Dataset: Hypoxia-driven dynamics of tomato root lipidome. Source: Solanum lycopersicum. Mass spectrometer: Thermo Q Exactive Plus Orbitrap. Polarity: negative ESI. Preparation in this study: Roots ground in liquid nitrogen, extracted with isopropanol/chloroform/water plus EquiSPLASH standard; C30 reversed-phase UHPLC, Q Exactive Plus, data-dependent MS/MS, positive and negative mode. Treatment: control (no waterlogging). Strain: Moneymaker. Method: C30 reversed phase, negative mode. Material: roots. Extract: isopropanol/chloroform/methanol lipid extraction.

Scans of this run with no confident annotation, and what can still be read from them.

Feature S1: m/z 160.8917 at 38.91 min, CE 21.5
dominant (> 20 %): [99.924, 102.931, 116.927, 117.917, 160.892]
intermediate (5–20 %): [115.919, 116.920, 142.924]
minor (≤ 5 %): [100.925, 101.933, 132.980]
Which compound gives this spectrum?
Likely inorganic or metal-containing ion. (p = 0.80) The spectrum may be mixed.

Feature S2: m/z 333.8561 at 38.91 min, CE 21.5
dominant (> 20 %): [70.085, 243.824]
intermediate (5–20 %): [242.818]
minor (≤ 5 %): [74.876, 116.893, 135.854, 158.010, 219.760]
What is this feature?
Likely inorganic or metal-containing ion. A better scan would help confirm this. (p = 0.78)

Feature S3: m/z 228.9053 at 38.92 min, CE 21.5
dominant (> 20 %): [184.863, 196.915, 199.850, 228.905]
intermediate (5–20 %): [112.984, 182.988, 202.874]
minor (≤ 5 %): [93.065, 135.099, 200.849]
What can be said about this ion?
Likely inorganic or metal-containing ion. (p = 0.80) The spectrum may be mixed.
